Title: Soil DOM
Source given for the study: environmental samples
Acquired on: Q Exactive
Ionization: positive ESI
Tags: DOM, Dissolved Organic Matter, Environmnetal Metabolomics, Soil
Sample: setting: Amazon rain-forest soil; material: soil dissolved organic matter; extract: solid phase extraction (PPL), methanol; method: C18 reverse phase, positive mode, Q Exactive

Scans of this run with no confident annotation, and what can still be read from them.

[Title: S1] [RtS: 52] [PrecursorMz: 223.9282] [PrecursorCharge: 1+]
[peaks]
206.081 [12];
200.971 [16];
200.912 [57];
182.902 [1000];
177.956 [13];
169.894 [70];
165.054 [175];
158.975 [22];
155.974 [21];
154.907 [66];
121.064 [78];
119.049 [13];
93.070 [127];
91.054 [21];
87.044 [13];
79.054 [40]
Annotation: Likely inorganic or metal-containing ion. This scan alone may not settle the call.

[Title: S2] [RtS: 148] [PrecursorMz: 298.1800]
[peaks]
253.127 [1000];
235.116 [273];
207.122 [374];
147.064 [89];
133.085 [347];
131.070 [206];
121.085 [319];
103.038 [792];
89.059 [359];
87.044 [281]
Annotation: Fragments with one fitting formula: 133.085 C6H13O3+, 121.085 C5H13O3+, 89.059 C4H9O2+, 87.044 C4H7O2+. No confident formula. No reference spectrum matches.

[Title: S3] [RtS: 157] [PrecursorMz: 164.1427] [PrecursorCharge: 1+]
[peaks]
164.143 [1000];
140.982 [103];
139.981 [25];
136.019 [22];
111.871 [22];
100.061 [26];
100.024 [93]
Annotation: Best ion formula, uncertain: C11H18N+.

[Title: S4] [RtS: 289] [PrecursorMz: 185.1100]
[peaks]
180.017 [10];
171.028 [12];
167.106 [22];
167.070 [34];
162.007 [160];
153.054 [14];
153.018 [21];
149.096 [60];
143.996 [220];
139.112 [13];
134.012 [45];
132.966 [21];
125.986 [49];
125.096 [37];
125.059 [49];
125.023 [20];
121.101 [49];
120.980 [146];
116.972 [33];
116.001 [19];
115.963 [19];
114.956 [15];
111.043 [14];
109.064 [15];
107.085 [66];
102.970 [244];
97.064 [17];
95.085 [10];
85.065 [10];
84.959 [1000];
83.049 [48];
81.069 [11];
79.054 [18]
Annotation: Fragments with one fitting formula: 107.085 C8H11+. No confident formula. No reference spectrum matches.

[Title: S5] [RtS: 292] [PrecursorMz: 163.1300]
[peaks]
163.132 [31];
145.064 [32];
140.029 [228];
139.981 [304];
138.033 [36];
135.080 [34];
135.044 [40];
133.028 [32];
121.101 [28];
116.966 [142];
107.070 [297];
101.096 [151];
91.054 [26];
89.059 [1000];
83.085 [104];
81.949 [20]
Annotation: Fragments with one fitting formula: 89.059 C4H9O2+. No confident formula. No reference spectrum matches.

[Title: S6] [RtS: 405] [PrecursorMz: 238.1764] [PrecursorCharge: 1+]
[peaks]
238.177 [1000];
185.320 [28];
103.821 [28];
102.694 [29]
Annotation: Ion formula C12H25NNaO2+; adduct and structure open. Another ion of the same compound would help confirm this.

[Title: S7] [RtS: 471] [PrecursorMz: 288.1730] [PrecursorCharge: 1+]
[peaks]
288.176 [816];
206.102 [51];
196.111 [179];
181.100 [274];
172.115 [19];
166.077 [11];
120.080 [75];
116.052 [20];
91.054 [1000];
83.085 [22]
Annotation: Formula candidates: C21H22N+ (83% of fragment height); C13H26N3O2S+ (89% of fragment height). If right, neutral C21H21N, [M+H]+. Assuming C21H22N+: main product ions: 196.111 C14H14N+, 181.100 C14H13+, 120.080 C8H10N+, 91.054 C7H7+. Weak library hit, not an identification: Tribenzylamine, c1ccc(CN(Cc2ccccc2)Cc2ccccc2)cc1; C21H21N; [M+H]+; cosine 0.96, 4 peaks.

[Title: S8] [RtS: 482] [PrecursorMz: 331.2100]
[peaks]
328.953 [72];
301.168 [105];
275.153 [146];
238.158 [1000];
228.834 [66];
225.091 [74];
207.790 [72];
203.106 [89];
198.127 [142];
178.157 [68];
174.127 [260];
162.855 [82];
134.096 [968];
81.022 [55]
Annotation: Fragments with one fitting formula: 174.127 C12H16N+, 134.096 C9H12N+. No confident formula. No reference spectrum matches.

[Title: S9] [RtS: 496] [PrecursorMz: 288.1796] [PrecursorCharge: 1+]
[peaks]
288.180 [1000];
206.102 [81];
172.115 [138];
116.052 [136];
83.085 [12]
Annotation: Likely formula C15H29NS2 ([M+H]+, ion C15H30NS2+).
Candidates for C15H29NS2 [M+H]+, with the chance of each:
- 0.46 cyclohexyl N,N-dibutylcarbamodithioate, CCCCN(CCCC)C(=S)SC1CCCCC1
- 0.54 not listed
Peaks:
- 83.085 C6H11+
- 116.052 C5H10NS+
- 172.115 C9H18NS+
- 206.102 C9H20NS2+
- 288.180 C15H30NS2+ (precursor)

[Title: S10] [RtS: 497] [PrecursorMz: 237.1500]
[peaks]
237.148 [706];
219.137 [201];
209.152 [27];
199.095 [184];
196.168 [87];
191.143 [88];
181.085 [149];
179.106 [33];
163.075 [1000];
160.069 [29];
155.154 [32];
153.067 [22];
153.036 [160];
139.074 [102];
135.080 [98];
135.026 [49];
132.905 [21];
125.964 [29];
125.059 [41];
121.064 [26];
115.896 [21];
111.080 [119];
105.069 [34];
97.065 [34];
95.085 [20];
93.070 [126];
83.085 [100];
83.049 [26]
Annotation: Likely formula C14H20O3 ([M+H]+, ion C14H21O3+).
Peaks:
- 83.085 C6H11+
- 93.070 C7H9+
- 111.080 C7H11O+
- 125.059 C7H9O2+
- 135.080 C9H11O+
- 139.074 C8H11O2+
- 163.075 C10H11O2+
- 181.085 C10H13O3+
- 191.143 C13H19O+
- 219.137 C14H19O2+
- 237.148 C14H21O3+ (precursor)

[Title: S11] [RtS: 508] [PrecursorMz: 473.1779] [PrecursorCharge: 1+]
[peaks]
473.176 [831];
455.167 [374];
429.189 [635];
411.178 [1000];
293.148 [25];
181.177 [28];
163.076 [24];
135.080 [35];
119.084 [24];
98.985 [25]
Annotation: Best ion formula, uncertain: C25H29O9+.
Peaks:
- 411.178 C24H27O6+
- 429.189 C24H29O7+
- 455.167 C25H27O8+
- 473.176 C25H29O9+ (precursor)

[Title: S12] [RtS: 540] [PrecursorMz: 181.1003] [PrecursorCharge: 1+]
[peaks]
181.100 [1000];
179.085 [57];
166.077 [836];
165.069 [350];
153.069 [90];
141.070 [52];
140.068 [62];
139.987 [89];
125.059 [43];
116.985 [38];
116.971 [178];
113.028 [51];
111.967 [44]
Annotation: Best ion formula, uncertain: C14H13+.
Peaks:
- 141.070 C11H9+
- 153.069 C12H9+
- 165.069 C13H9+
- 166.077 C13H10+•
- 181.100 C14H13+ (precursor)

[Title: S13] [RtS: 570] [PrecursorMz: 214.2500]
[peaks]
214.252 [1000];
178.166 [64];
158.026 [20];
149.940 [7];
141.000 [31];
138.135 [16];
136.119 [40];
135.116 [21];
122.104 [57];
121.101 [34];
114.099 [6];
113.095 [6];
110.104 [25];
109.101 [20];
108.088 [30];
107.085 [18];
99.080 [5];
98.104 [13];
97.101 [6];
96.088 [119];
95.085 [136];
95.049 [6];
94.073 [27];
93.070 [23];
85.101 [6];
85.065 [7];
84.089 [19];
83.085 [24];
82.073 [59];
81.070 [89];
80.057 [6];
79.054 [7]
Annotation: No confident formula. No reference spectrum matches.

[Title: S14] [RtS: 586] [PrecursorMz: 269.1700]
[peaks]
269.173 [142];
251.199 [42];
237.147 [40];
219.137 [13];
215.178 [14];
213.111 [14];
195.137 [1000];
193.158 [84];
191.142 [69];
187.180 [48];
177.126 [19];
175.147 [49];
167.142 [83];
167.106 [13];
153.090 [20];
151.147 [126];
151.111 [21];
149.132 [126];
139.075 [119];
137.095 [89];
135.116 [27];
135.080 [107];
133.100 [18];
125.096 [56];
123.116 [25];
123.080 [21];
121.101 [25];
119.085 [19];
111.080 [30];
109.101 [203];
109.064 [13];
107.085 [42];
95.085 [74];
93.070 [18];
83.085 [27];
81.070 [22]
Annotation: No confident formula. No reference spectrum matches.

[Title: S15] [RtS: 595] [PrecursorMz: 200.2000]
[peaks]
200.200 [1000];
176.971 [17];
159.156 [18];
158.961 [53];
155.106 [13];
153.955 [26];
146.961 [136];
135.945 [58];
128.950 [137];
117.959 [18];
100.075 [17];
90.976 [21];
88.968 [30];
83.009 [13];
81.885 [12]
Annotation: Best ion formula, uncertain: C12H26NO+.

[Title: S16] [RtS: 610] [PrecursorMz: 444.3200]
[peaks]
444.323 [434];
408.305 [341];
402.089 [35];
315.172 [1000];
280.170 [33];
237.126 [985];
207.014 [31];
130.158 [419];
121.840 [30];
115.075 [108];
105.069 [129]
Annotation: Fragments with one fitting formula: 130.158 C8H20N+, 115.075 C6H11O2+, 105.069 C8H9+. No confident formula. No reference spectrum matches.
